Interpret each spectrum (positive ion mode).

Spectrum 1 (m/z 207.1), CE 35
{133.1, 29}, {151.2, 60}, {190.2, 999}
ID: Composition C12H19N2O+; not identified further. A better scan would help confirm this. Retention 16.7 min.

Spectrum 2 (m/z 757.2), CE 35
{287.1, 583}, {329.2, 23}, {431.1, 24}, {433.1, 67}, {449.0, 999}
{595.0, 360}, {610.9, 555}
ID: Composition C33H41O20+; not identified further. A better scan would help confirm this. Estimated probability 0.90. Retention 17.2 min.

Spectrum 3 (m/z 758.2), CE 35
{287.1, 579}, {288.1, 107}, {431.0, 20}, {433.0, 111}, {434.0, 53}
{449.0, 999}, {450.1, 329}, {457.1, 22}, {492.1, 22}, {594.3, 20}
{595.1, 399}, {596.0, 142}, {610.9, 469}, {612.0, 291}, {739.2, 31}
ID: Best ion formula, uncertain: C33H41O20+. The selected precursor is its M+1 isotope peak. Estimated probability 0.86. Retention 17.2 min.

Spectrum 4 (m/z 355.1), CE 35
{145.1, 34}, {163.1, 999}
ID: Composition C16H19O9+; not identified further. A better scan would help confirm this. Retention 17.8 min.

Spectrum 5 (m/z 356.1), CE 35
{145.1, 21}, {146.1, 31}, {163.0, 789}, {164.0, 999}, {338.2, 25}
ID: Best ion formula, uncertain: C16H19O9+. The selected precursor is its M+1 isotope peak. Retention 17.9 min.

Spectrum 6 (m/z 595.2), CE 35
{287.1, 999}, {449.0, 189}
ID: Best ion formula, uncertain: C27H31O15+. A better scan would help confirm this. Retention 21.1 min.

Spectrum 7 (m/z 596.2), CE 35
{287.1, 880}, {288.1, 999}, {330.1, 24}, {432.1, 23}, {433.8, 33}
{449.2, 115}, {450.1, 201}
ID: Best ion formula, uncertain: C27H31O15+. The selected precursor is its M+1 isotope peak. Retention 21.1 min.

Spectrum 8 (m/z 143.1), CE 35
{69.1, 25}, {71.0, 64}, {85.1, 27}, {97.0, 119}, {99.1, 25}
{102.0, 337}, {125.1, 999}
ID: Composition C7H15N2O+; not identified further. A better scan would help confirm this. Retention 24.2 min.

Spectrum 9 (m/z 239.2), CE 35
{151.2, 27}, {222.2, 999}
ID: Best ion formula, uncertain: C14H27N2O+. A better scan would help confirm this. Retention 24.3 min.

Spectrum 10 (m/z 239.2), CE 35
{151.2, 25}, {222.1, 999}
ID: Best ion formula, uncertain: C14H27N2O+. A better scan would help confirm this. Retention 24.3 min.

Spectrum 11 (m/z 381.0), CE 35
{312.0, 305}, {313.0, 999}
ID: Reads as inorganic or metal-containing ion. A better scan would help confirm this. Estimated probability 0.78. Retention 24.5 min.

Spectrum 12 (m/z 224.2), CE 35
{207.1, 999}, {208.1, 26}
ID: Best ion formula, uncertain: C10H26NO4+. Another ion of the same compound would help confirm this. Retention 25.0 min.

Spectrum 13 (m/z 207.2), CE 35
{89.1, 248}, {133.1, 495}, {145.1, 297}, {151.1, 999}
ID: Best ion formula, uncertain: C10H23O4+. A better scan would help confirm this. Retention 25.0 min.

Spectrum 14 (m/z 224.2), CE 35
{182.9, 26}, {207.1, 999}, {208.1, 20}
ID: Best ion formula, uncertain: C10H26NO4+. Another ion of the same compound would help confirm this. Retention 25.1 min.

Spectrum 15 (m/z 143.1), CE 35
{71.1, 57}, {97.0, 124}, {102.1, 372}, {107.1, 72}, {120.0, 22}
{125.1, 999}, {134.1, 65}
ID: Best ion formula, uncertain: C7H15N2O+. A better scan would help confirm this. Retention 25.8 min.

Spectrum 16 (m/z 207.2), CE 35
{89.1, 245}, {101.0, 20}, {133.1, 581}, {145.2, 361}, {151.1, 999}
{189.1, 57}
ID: Best ion formula, uncertain: C10H23O4+. A better scan would help confirm this. Retention 25.9 min.

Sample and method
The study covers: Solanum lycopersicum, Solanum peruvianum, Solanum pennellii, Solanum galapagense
Mass spectrometer: LTQ-FT (Thermo Fisher Scientific)
Sample: tissue: fruit; organism: Solanum lycopersicum; cultivar: Micro-Tom
Dataset: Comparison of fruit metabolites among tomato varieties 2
